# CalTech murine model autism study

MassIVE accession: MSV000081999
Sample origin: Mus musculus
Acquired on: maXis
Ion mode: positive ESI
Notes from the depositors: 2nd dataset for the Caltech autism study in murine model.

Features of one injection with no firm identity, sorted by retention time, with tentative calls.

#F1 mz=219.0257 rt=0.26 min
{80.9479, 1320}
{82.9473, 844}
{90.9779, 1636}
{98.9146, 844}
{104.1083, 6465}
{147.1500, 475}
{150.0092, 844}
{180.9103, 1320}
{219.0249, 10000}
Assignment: Reads as inorganic or metal-containing ion. A better scan would help confirm this.

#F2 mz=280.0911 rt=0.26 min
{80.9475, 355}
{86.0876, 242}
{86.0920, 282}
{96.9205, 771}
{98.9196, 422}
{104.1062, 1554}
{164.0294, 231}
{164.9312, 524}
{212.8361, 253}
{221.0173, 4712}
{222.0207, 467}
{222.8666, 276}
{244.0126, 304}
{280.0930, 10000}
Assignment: Losses from the precursor: C3H9N to 221.0173.

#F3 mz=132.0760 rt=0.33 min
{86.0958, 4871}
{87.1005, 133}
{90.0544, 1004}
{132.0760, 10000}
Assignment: Ion formula C4H10N3O2+; adduct and structure open.

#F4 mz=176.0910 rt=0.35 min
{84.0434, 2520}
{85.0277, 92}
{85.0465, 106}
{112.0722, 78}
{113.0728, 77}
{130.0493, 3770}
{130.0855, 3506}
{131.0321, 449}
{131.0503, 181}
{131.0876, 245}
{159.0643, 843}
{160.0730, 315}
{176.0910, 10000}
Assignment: Likely Poly(gamma-ethyl L-glutamate), CCOC(=O)CCC(N)C(=O)O (C7H13NO4, [M+H]+).
Assigned peaks: m/z 84.0434 C4H6NO+; m/z 130.0493 C5H8NO3+; m/z 130.0855 C6H12NO2+; m/z 131.0321 C5H7O4+; m/z 159.0643 C7H11O4+; m/z 176.0910 C7H14NO4+ precursor
Ranked candidates for C7H13NO4 [M+H]+: Poly(gamma-ethyl L-glutamate), CCOC(=O)CCC(N)C(=O)O (75%); none of these (25%)

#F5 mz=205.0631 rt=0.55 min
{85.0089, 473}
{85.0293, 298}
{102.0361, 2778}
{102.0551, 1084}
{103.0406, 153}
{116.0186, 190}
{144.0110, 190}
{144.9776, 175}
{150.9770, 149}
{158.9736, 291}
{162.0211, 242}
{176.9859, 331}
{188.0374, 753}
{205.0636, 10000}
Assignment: Ion C7H13N2O3S+, likely [M+H]+ of C7H12N2O3S; structure open. A better scan would help confirm this.
Assigned peaks: m/z 102.0361 C4H8NS+; m/z 102.0551 C4H8NO2+; m/z 144.0110 C5H6NO2S+; m/z 162.0211 C5H8NO3S+; m/z 188.0374 C7H10NO3S+; m/z 205.0636 C7H13N2O3S+ precursor
Ranked candidates for C7H12N2O3S [M+H]+: 2-[(2-methyl-1,3-thiazolidine-4-carbonyl)amino]acetic acid, CC1NC(C(=O)NCC(=O)O)CS1 (27%); none of these (73%)

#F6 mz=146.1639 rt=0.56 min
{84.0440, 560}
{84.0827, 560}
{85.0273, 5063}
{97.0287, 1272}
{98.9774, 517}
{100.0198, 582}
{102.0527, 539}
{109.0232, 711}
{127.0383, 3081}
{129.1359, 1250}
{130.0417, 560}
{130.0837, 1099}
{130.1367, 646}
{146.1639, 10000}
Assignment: Losses from the precursor: NH3 to 129.1359.

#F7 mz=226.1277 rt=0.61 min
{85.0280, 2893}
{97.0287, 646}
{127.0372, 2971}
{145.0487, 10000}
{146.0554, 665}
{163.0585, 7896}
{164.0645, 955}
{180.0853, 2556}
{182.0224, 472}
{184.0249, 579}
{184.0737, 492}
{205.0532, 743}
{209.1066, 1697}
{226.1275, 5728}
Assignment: Best ion formula, uncertain: C8H20NO6+. A better scan would help confirm this.
Assigned peaks: m/z 85.0280 C4H5O2+; m/z 97.0287 C5H5O2+; m/z 127.0372 C6H7O3+; m/z 145.0487 C6H9O4+; m/z 163.0585 C6H11O5+; m/z 180.0853 C6H14NO5+; m/z 226.1275 C8H20NO6+ precursor

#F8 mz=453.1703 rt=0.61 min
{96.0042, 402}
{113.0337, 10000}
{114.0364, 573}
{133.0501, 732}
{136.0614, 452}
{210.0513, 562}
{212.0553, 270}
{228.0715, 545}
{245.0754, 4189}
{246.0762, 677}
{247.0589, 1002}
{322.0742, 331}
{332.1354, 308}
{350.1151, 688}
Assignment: Small ions: 133.0501 C6H5N4+, 113.0337 C4H5N2O2+.
